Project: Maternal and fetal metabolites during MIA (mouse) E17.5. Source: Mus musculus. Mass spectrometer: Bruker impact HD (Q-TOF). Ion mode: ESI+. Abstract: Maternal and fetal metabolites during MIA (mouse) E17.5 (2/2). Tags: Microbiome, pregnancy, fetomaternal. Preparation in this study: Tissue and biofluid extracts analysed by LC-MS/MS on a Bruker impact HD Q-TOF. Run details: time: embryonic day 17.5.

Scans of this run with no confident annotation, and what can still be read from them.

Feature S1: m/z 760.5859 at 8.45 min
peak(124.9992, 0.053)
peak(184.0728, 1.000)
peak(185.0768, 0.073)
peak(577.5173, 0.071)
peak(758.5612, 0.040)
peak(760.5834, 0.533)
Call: Ion C42H83NO8P+, likely [M+H]+ of C42H82NO8P; structure open. Class: Glycerophospholipids.
Peak assignments: m/z 124.9992 C2H6O4P+; m/z 184.0728 C5H15NO4P+; m/z 577.5173 C37H69O4+; m/z 760.5834 C42H83NO8P+ precursor

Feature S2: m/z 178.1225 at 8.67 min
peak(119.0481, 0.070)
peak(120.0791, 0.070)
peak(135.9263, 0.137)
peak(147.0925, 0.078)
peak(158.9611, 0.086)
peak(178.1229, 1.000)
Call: Ion formula probably C11H16NO+.

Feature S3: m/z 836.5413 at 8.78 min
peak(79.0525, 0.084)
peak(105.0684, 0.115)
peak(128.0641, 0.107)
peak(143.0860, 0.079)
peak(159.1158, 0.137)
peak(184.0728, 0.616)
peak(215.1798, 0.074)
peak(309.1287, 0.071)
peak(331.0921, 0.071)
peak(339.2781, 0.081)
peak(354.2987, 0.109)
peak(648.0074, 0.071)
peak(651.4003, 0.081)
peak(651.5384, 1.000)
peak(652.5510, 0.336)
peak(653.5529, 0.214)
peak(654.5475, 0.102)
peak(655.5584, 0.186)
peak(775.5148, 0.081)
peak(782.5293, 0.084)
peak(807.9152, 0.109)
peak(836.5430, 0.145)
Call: The ion is C46H79NO10P+.

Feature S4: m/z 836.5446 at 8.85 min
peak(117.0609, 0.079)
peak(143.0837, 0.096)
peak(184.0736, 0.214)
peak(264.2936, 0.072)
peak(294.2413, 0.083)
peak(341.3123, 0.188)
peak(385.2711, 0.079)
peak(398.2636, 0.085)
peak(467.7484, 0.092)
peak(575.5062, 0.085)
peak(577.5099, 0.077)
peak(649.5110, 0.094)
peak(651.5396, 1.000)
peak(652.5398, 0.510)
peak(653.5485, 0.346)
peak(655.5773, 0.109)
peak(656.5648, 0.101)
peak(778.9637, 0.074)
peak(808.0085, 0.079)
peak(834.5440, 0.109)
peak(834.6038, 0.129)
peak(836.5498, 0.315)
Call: Ion formula probably C46H79NO10P+.

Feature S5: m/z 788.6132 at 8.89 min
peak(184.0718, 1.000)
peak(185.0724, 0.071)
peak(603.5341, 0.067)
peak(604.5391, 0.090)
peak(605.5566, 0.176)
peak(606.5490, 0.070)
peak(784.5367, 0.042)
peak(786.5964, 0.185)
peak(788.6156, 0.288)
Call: Ion C44H87NO8P+, likely [M+H]+ of C44H86NO8P; structure open.
Peak assignments: m/z 184.0718 C5H15NO4P+; m/z 603.5341 C39H71O4+; m/z 604.5391 C35H75NO4P+; m/z 788.6156 C44H87NO8P+ precursor

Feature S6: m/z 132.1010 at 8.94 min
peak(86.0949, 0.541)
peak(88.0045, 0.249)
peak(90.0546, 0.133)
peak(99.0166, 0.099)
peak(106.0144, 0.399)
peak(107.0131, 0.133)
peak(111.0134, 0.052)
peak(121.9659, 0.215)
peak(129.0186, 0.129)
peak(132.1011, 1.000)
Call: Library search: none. No confident formula. Precursor loses C3H6 to 90.0546, CH2O2 to 86.0949. Low-mass fragments fit 90.0546 C3H8NO2+.

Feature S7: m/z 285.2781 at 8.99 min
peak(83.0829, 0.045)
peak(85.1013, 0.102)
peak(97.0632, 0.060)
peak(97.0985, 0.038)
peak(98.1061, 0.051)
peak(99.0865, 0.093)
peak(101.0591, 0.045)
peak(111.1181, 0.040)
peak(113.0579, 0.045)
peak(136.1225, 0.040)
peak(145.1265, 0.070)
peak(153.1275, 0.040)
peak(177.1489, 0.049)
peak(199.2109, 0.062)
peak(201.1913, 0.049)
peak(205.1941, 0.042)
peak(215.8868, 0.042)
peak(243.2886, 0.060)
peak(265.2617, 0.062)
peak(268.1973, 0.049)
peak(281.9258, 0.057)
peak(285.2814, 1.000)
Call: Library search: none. No confident formula. Low-mass fragments fit 85.1013 C6H13+.

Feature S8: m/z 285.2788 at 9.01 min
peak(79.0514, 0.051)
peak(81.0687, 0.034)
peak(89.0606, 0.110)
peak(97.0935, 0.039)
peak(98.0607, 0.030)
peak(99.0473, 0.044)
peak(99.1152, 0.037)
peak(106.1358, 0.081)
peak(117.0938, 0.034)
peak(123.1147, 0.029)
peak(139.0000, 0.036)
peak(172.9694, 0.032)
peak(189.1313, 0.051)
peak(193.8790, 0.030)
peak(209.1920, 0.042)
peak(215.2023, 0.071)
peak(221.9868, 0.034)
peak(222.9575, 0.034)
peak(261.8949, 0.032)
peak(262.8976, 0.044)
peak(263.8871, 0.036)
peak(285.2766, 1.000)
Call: The ion is C18H37O2+. This scan alone may not settle the call.

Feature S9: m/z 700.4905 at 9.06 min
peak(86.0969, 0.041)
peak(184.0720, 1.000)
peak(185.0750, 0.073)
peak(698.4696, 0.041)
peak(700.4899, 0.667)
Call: Ion C38H71NO8P+, likely [M+H]+ of C38H70NO8P; structure open. Class: Glycerophospholipids. This scan alone may not settle the call.
Peak assignments: m/z 86.0969 C5H12N+; m/z 184.0720 C5H15NO4P+; m/z 700.4899 C38H71NO8P+ precursor

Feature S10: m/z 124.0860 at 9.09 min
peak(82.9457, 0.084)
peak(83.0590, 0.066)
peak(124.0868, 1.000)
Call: Likely inorganic or metal-containing ion. This scan alone may not settle the call.

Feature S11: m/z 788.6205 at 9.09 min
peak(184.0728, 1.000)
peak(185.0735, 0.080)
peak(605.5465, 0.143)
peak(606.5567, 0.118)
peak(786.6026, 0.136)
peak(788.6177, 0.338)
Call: Ion C44H87NO8P+, likely [M+H]+ of C44H86NO8P; structure open. Class: Glycerophospholipids.
Peak assignments: m/z 184.0728 C5H15NO4P+; m/z 605.5465 C39H73O4+; m/z 788.6177 C44H87NO8P+ precursor

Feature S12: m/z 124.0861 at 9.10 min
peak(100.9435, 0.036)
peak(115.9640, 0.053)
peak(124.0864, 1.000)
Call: The ion is C6H10N3+. This scan alone may not settle the call.

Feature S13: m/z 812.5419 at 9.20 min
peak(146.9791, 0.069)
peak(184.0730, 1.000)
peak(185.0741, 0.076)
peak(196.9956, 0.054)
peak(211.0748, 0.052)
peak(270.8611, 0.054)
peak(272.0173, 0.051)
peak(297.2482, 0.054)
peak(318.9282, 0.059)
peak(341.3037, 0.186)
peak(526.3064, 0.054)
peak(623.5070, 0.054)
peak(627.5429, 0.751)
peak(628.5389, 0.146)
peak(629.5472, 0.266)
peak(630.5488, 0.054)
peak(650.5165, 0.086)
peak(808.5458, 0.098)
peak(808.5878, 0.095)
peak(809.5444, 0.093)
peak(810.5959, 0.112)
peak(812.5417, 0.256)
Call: Likely the lipid PS 38:4 (C44H78NO10P, [M+H]+).
Peak assignments: m/z 184.0730 C5H15NO4P+; m/z 211.0748 C14H11O2+; m/z 341.3037 C21H41O3+; m/z 627.5429 C38H76O4P+; m/z 628.5389 C37H75NO4P+; m/z 629.5472 C41H73O4+; m/z 812.5417 C44H79NO10P+ precursor

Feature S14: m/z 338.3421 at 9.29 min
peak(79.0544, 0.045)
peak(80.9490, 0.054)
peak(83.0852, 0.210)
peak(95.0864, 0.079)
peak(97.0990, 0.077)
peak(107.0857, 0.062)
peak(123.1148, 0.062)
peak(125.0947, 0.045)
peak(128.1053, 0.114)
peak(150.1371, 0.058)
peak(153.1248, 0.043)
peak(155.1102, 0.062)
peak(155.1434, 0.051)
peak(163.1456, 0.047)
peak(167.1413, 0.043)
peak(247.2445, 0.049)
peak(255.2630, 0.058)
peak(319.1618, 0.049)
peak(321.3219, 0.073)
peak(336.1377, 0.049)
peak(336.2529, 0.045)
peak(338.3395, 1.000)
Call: Ion formula probably C22H44NO+. This scan alone may not settle the call.

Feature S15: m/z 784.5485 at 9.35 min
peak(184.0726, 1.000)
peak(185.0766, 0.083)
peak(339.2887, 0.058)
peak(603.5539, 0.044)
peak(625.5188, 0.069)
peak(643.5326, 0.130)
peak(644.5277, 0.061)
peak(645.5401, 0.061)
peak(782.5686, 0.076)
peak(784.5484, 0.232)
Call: Ion formula probably C43H79NO9P+. Class: Glycerophospholipids.
Peak assignments: m/z 184.0726 C5H15NO4P+; m/z 339.2887 C21H39O3+; m/z 603.5539 C36H75O6+; m/z 625.5188 C41H69O4+; m/z 645.5401 C41H73O5+; m/z 784.5484 C43H79NO9P+ precursor

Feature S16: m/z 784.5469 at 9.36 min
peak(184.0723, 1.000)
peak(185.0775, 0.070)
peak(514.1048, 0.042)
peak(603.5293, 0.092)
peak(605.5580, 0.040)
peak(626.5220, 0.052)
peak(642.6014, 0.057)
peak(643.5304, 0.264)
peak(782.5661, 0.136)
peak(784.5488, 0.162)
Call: Ion formula probably C43H79NO9P+. Class: Glycerophospholipids.
Peak assignments: m/z 184.0723 C5H15NO4P+; m/z 626.5220 C37H73NO4P+; m/z 643.5304 C41H71O5+; m/z 784.5488 C43H79NO9P+ precursor

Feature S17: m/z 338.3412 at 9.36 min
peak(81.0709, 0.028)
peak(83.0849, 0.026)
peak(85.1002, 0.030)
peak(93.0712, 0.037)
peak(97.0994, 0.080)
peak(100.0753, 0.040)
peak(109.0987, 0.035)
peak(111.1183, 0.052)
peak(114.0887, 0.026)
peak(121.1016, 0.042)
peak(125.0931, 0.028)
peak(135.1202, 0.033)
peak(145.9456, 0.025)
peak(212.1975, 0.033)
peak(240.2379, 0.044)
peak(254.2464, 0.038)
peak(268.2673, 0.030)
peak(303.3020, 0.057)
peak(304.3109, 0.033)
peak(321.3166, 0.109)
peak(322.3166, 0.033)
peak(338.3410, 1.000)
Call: The ion is C22H44NO+.

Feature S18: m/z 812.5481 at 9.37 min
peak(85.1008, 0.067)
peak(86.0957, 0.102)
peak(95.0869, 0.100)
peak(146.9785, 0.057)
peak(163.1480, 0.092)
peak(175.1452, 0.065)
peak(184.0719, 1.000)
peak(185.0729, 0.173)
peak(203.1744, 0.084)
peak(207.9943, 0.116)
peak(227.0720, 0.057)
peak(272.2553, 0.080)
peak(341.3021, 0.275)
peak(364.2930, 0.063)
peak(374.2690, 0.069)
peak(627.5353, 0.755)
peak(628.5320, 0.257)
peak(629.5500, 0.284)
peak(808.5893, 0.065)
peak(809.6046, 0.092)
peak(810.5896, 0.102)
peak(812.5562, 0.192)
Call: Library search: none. No confident formula. Low-mass fragments fit 163.1480 C12H19+, 86.0957 C5H12N+, 85.1008 C6H13+.

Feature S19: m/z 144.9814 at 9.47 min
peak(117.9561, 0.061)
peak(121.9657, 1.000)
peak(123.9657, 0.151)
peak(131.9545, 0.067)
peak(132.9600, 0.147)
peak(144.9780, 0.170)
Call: Ion formula probably C2H7ClO3P+. Much of the strong signal is not assigned to this ion.

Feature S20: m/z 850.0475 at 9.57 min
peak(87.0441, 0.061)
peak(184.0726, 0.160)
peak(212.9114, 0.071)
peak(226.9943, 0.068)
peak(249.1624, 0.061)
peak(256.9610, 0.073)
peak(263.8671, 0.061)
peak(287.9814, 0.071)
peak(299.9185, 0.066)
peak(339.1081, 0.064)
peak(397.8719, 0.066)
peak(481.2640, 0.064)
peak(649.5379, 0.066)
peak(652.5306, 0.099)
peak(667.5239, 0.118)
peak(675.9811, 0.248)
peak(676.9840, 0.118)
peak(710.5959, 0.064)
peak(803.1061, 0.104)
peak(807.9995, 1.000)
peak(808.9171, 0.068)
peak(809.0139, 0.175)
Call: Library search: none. No confident formula. Precursor loses C3H6 to 807.9995. Low-mass fragments fit 87.0441 C4H7O2+.

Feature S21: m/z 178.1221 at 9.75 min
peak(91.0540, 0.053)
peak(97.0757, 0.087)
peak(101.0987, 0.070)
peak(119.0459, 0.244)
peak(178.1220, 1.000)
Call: The ion is C11H16NO+.

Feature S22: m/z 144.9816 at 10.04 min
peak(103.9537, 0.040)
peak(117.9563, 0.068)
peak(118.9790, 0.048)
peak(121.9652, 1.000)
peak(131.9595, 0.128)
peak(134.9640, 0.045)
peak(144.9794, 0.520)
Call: Likely inorganic or metal-containing ion.
